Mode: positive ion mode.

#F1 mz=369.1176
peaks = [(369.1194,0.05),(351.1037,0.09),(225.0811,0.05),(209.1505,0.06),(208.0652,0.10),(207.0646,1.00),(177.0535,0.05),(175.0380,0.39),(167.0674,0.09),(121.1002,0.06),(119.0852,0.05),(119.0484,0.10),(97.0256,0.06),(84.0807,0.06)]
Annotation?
Ion C17H21O9+, likely [M+H]+ of C17H20O9; structure open. Retention 2.1 min.
Peaks: m/z 119.0484 C8H7O+; m/z 119.0852 C9H11+; m/z 121.1002 C9H13+; m/z 175.0380 C10H7O3+ loss of C7H14O6; m/z 177.0535 C10H9O3+ loss of C7H12O6; m/z 207.0646 C11H11O4+ loss of C6H10O5; m/z 351.1037 C17H19O8+ loss of H2O; m/z 369.1194 C17H21O9+ precursor

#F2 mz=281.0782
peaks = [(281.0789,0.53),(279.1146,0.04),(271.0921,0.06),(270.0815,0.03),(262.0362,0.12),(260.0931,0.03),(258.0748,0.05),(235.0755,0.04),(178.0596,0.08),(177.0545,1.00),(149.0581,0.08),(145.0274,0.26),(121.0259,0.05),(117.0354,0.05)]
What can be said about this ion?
Ion formula probably C15H14NaO4+. Retention 2.2 min.
Peaks: m/z 121.0259 C5H6NaO2+ loss of C10H8O2; m/z 145.0274 C9H5O2+ loss of C6H9NaO2; m/z 149.0581 C9H9O2+ loss of C6H5NaO2; m/z 177.0545 C10H9O3+ loss of C5H5NaO; m/z 281.0789 C15H14NaO4+ precursor

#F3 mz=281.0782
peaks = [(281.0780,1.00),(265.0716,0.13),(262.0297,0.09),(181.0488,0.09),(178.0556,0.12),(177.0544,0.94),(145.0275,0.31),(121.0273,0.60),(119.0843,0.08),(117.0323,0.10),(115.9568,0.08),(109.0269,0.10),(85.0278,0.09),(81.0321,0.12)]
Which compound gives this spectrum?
Ion formula probably C15H14NaO4+. Retention 2.2 min.
Peaks: m/z 81.0321 C5H5O+; m/z 85.0278 C4H5O2+ loss of C11H9NaO2; m/z 109.0269 C6H5O2+ loss of C9H9NaO2; m/z 117.0323 C8H5O+ loss of C7H9NaO3; m/z 119.0843 C9H11+ loss of C6H3NaO4; m/z 121.0273 C7H5O2+ loss of C8H9NaO2; m/z 145.0275 C9H5O2+ loss of C6H9NaO2; m/z 177.0544 C10H9O3+ loss of C5H5NaO; m/z 181.0488 C9H9O4+ loss of C6H5Na; m/z 281.0780 C15H14NaO4+ precursor

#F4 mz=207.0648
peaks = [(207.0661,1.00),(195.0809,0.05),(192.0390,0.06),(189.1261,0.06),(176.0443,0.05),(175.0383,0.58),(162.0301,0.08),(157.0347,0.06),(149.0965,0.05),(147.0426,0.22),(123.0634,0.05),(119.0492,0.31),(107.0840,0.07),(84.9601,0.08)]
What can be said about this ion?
Neutral losses: CH4O to 175.0383, C2H4O2 to 147.0426. Ranked ion formulas (unconfirmed): C11H11O4+ 0.98. Under C11H11O4+: peaks explained: 175.0383 C10H7O3+, 147.0426 C9H7O2+, 119.0492 C8H7O+, 107.0840 C8H11+. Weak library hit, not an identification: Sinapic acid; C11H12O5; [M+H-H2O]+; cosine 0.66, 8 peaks. Retention 2.2 min.

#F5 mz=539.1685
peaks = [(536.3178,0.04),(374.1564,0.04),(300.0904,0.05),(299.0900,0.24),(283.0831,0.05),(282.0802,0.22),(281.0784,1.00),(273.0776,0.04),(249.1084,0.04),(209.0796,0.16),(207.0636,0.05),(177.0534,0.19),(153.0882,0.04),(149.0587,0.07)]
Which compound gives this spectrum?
Ion formula probably C30H28NaO8+. Retention 2.1 min.
Peaks: m/z 149.0587 C9H9O2+; m/z 177.0534 C10H9O3+; m/z 207.0636 C11H11O4+; m/z 209.0796 C11H13O4+; m/z 249.1084 C12H18NaO4+; m/z 299.0900 C17H15O5+

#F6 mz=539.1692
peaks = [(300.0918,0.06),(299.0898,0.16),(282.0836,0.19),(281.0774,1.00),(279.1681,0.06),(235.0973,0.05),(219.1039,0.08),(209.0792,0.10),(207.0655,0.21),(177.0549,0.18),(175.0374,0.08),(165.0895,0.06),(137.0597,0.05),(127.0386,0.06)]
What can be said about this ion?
Ion formula probably C30H28NaO8+. This scan alone may not settle the call. Retention 2.0 min.
Peaks: m/z 127.0386 C6H7O3+; m/z 137.0597 C8H9O2+; m/z 165.0895 C10H13O2+; m/z 175.0374 C10H7O3+; m/z 177.0549 C10H9O3+; m/z 207.0655 C11H11O4+; m/z 209.0792 C11H13O4+; m/z 281.0774 C15H14NaO4+

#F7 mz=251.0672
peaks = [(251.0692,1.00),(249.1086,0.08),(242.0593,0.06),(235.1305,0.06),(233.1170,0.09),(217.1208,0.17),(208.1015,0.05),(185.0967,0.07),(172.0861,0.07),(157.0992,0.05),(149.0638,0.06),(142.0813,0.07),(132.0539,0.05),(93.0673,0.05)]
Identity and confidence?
Unassigned. Retention 2.2 min.

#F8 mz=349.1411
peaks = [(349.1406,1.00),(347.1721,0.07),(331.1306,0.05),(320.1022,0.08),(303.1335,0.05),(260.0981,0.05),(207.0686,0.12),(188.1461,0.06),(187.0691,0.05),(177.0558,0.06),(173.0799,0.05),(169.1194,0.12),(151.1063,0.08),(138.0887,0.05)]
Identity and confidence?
Neutral losses: H2O to 331.1306, CH2O2 to 303.1335. Fragments with one fitting formula: 151.1063 C5H15N2O3+. Retention 2.0 min.

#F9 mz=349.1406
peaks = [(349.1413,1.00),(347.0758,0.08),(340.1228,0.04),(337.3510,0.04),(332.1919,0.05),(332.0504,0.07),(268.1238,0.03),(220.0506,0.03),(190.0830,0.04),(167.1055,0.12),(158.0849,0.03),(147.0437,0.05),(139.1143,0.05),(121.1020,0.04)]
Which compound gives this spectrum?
Ion formula probably C20H22NaO4+. This ion alone may not settle the call. Retention 2.2 min.

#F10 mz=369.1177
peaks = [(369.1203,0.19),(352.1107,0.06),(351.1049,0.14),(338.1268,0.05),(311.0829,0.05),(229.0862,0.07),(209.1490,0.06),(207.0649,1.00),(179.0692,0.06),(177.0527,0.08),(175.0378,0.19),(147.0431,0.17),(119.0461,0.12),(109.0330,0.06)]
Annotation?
Ion C17H21O9+, likely [M+H]+ of C17H20O9; structure open. Likely class: Cinnamic acids and derivatives. Retention 2.1 min.
Peaks: m/z 147.0431 C9H7O2+; m/z 175.0378 C10H7O3+ loss of C7H14O6; m/z 177.0527 C10H9O3+ loss of C7H12O6; m/z 179.0692 C10H11O3+ loss of C7H10O6; m/z 207.0649 C11H11O4+ loss of C6H10O5; m/z 229.0862 C14H13O3+ loss of C3H8O6; m/z 351.1049 C17H19O8+ loss of H2O; m/z 369.1203 C17H21O9+ precursor

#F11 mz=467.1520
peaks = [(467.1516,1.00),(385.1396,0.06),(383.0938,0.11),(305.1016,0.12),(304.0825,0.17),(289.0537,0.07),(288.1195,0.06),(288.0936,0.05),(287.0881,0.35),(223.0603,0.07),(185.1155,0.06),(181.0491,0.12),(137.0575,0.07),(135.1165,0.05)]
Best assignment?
Ion formula probably C20H28NaO11+. This ion alone may not settle the call. Retention 2.2 min.
Peaks: m/z 135.1165 C10H15+; m/z 137.0575 C6H10NaO2+; m/z 181.0491 C9H9O4+; m/z 185.1155 C10H17O3+; m/z 223.0603 C11H11O5+; m/z 287.0881 C14H16NaO5+ loss of C6H12O6; m/z 288.1195 C13H20O7+•; m/z 305.1016 C16H17O6+ loss of C4H11NaO5; m/z 467.1516 C20H28NaO11+ precursor

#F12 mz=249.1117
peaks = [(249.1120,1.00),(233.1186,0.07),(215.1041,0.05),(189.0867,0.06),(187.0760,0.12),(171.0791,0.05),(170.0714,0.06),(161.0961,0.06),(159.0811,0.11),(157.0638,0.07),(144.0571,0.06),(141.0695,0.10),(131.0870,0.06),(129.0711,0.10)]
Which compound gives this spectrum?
Ion formula C14H17O4+; adduct and structure open. This scan alone may not settle the call. Retention 2.1 min.

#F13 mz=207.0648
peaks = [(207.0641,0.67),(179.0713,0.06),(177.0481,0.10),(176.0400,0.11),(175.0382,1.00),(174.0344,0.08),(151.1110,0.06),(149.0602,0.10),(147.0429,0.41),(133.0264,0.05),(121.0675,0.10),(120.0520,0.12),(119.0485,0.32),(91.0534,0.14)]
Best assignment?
Ion formula C11H11O4+; adduct and structure open. This scan alone may not settle the call. Retention 2.3 min.
Peaks: m/z 91.0534 C7H7+ loss of C4H4O4; m/z 119.0485 C8H7O+ loss of C3H4O3; m/z 147.0429 C9H7O2+ loss of C2H4O2; m/z 149.0602 C9H9O2+ loss of C2H2O2; m/z 175.0382 C10H7O3+ loss of CH4O; m/z 207.0641 C11H11O4+ precursor

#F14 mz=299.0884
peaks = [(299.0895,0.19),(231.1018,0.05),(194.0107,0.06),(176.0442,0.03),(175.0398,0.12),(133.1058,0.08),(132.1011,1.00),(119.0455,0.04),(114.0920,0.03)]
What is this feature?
Ion formula probably C15H16NaO5+. This scan alone may not settle the call. Some main peaks are unassigned, so the spectrum may be mixed. Retention 2.3 min.

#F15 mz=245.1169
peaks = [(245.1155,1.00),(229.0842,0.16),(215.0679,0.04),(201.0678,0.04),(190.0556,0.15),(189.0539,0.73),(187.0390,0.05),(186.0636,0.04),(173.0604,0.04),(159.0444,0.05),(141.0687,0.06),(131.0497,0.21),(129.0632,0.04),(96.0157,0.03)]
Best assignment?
[M+H]+ of C15H16O3; best candidate, uncertain: Osthole, COc1ccc2ccc(=O)oc2c1CC=C(C)C. Retention 2.0 min.
Possible structures for C15H16O3 [M+H]+ (probability): 57% Osthole, COc1ccc2ccc(=O)oc2c1CC=C(C)C; 4% 7-methoxy-8-pent-2-enylchromen-2-one, CCC=CCc1c(OC)ccc2ccc(=O)oc12; 39% other
Peaks: m/z 131.0497 C9H7O+ loss of C6H10O2; m/z 141.0687 C11H9+ loss of C4H8O3; m/z 159.0444 C10H7O2+ loss of C5H10O; m/z 187.0390 C11H7O3+ loss of C4H10; m/z 189.0539 C11H9O3+ loss of C4H8; m/z 215.0679 C13H11O3+ loss of C2H6; m/z 229.0842 C14H13O3+ loss of CH4; m/z 245.1155 C15H17O3+ precursor

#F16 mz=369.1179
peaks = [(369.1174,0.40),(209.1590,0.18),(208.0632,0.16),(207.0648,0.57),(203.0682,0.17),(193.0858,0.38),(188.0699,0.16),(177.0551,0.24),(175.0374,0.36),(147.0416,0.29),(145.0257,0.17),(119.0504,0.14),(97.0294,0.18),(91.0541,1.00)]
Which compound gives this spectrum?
Ion C17H21O9+, likely [M+H]+ of C17H20O9; structure open. Retention 2.0 min.
Peaks: m/z 91.0541 C7H7+; m/z 175.0374 C10H7O3+ loss of C7H14O6; m/z 177.0551 C10H9O3+ loss of C7H12O6; m/z 193.0858 C11H13O3+ loss of C6H8O6; m/z 203.0682 C12H11O3+ loss of C5H10O6; m/z 207.0648 C11H11O4+ loss of C6H10O5

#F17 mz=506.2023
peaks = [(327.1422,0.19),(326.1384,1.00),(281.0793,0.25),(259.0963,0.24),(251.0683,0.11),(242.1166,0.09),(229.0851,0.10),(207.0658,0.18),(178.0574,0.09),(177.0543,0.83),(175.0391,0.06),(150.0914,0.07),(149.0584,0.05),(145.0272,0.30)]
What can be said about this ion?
Ion formula probably C25H32NO10+. Retention 2.3 min.
Peaks: m/z 145.0272 C9H5O2+; m/z 149.0584 C9H9O2+; m/z 150.0914 C9H12NO+; m/z 175.0391 C10H7O3+; m/z 177.0543 C10H9O3+; m/z 207.0658 C11H11O4+; m/z 229.0851 C14H13O3+; m/z 242.1166 C15H16NO2+; m/z 251.0683 C16H11O3+; m/z 259.0963 C15H15O4+; m/z 281.0793 C17H13O4+; m/z 326.1384 C19H20NO4+ loss of C6H12O6

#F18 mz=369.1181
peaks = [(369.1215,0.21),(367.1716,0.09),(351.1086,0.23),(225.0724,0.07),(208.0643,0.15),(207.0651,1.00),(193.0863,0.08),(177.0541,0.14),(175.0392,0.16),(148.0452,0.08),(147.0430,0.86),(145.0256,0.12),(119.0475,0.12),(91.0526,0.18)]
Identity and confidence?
Ion C17H21O9+, likely [M+H]+ of C17H20O9; structure open. This scan alone may not settle the call. Retention 1.9 min.
Peaks: m/z 119.0475 C8H7O+; m/z 147.0430 C9H7O2+; m/z 175.0392 C10H7O3+ loss of C7H14O6; m/z 177.0541 C10H9O3+ loss of C7H12O6; m/z 193.0863 C11H13O3+ loss of C6H8O6; m/z 207.0651 C11H11O4+ loss of C6H10O5

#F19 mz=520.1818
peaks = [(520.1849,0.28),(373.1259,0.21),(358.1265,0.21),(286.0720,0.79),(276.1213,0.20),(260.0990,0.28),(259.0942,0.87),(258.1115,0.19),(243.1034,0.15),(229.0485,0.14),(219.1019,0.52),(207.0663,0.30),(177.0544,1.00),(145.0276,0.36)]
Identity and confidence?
Ion C25H30NO11+, likely [M+H]+ of C25H29NO11; structure open. Likely class: Carboxylic acids and derivatives. This scan alone may not settle the call. Retention 2.1 min.
Possible structures for C25H29NO11 [M+H]+ (probability): 19% COc1cc(C(O)C(CO)Oc2ccc(C=CC(=O)NC(CCC(=O)O)C(=O)O)cc2OC)ccc1O (in silico); 81% other
Peaks: m/z 145.0276 C9H5O2+; m/z 177.0544 C10H9O3+; m/z 207.0663 C14H9NO+•; m/z 219.1019 C13H15O3+; m/z 229.0485 C13H9O4+; m/z 243.1034 C18H13N+•; m/z 258.1115 C15H16NO3+; m/z 259.0942 C15H15O4+; m/z 276.1213 C15H18NO4+; m/z 358.1265 C19H20NO6+ loss of C6H10O5; m/z 373.1259 C20H21O7+ loss of C5H9NO4; m/z 520.1849 C25H30NO11+ precursor

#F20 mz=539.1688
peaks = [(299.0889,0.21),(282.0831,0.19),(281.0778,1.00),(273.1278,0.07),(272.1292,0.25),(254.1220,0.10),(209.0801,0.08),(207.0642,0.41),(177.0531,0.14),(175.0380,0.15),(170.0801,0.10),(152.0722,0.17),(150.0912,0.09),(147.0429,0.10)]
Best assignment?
Ion formula probably C30H28NaO8+. Retention 2.0 min.
Peaks: m/z 147.0429 C9H7O2+; m/z 175.0380 C10H7O3+; m/z 177.0531 C10H9O3+; m/z 207.0642 C11H11O4+; m/z 209.0801 C11H13O4+

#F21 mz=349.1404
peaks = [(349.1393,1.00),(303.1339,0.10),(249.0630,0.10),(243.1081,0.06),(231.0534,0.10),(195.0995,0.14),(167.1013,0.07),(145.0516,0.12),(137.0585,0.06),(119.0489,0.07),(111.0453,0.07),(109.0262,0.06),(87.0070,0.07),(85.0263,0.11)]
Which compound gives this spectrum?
Ion formula C20H22NaO4+; adduct and structure open. This ion alone may not settle the call. Retention 2.0 min.

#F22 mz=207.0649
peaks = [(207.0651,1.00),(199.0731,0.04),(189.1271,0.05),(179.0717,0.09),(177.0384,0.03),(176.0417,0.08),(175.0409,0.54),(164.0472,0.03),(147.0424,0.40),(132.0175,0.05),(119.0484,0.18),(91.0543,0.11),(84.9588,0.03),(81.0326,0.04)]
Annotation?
Ion formula C11H11O4+; adduct and structure open. This scan alone may not settle the call. Retention 2.3 min.

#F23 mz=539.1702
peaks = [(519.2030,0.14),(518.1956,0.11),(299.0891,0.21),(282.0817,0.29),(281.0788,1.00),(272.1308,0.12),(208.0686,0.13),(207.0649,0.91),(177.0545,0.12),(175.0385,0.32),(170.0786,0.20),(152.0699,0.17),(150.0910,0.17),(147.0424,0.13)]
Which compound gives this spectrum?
Ion formula probably C30H28NaO8+. This scan alone may not settle the call. Retention 2.0 min.
Peaks: m/z 147.0424 C9H7O2+; m/z 175.0385 C10H7O3+; m/z 177.0545 C10H9O3+; m/z 207.0649 C11H11O4+

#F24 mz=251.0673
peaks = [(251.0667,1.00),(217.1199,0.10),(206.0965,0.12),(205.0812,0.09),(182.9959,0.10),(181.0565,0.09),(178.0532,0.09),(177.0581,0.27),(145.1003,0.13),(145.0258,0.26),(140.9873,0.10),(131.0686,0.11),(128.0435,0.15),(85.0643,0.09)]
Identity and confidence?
Unknown. Retention 2.2 min.

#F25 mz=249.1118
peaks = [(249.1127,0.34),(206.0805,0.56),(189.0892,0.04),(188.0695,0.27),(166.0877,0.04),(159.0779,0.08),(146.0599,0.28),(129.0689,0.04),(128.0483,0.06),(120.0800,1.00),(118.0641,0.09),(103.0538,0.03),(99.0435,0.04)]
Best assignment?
Fragments with one fitting formula: 120.0800 C8H10N+, 118.0641 C8H8N+. Retention 1.9 min.

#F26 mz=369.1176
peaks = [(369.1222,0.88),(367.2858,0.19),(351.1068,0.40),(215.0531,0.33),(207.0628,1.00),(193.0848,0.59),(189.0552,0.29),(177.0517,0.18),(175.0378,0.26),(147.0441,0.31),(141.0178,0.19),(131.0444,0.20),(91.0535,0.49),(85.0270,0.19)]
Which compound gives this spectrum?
Neutral losses: H2O to 351.1068, C6H10O5 to 207.0628, C6H8O6 to 193.0848, C6H12O6 to 189.0552. Fragments with one fitting formula: 91.0535 C7H7+. Retention 2.0 min.

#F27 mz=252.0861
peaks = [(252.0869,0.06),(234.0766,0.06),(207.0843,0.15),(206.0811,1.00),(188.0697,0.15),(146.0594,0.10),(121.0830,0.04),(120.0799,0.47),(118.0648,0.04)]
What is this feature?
Likely n-carboxyacetyl-d-phenylalanine, O=C(O)CC(=O)NC(Cc1ccccc1)C(=O)O (C12H13NO5, [M+H]+). Likely class: Carboxylic acids and derivatives. Retention 1.9 min.
Possible structures for C12H13NO5 [M+H]+ (probability): 74% n-carboxyacetyl-d-phenylalanine, O=C(O)CC(=O)NC(Cc1ccccc1)C(=O)O; 26% other
Peaks: m/z 120.0799 C8H10N+ phenylalanine immonium; m/z 146.0594 C9H8NO+ loss of C3H6O4; m/z 188.0697 C11H10NO2+ loss of CH2O2 + H2O; m/z 206.0811 C11H12NO3+ loss of CH2O2; m/z 234.0766 C12H12NO4+ loss of H2O; m/z 252.0869 C12H14NO5+ precursor

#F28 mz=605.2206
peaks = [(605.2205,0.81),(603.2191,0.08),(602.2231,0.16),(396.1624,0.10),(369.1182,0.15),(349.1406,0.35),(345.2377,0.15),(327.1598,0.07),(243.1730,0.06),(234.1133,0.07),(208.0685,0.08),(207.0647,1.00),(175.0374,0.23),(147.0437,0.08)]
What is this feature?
Tentatively Lyoniresinol 9'-glucoside, COc1cc(C2c3c(cc(OC)c(O)c3OC)CC(CO)C2COC2OC(CO)C(O)C(O)C2O)cc(OC)c1O or a related isomer (C28H38O13, [M+Na]+). This scan alone may not settle the call. Retention 2.2 min.
Possible structures for C28H38O13 [M+Na]+ (probability): 55% Lyoniresinol 9'-glucoside, COc1cc(C2c3c(cc(OC)c(O)c3OC)CC(CO)C2COC2OC(CO)C(O)C(O)C2O)cc(OC)c1O; 8% COc1cc(C2c3c(cc(OC)c(OC)c3O)CC(CO)C2COC2OC(CO)C(O)C(O)C2O)cc(OC)c1O; 37% other
Peaks: m/z 147.0437 C9H7O2+; m/z 175.0374 C10H7O3+; m/z 207.0647 C11H11O4+; m/z 243.1730 C17H23O+; m/z 327.1598 C20H23O4+; m/z 345.2377 C20H34NaO3+; m/z 349.1406 C20H22NaO4+; m/z 369.1182 C17H21O9+; m/z 605.2205 C28H38NaO13+ precursor

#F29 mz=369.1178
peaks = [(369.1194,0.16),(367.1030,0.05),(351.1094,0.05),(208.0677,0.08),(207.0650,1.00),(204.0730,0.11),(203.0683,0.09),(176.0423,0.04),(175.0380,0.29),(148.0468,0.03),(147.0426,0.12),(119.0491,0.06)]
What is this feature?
Tentatively COc1cc(C=CC(=O)OC2C(CO)OC(O)C(O)C2O)cc(OC)c1O or a related isomer (C17H22O10, [M+H-H2O]+). Retention 2.4 min.
Peaks: m/z 119.0491 C8H7O+; m/z 147.0426 C9H7O2+; m/z 175.0380 C10H7O3+ loss of C7H14O6; m/z 203.0683 C12H11O3+ loss of C5H10O6; m/z 207.0650 C11H11O4+ loss of C6H10O5; m/z 369.1194 C17H21O9+ precursor

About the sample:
Organism: Citrus sinensis
MS platform: maXis 4G
Study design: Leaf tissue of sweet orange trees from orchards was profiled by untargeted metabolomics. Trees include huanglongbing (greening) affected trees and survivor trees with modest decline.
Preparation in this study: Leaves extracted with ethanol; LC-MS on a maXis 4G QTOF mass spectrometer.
Extract: ethanol
Material: leaf
Method: maXis 4G LC-MS
Study: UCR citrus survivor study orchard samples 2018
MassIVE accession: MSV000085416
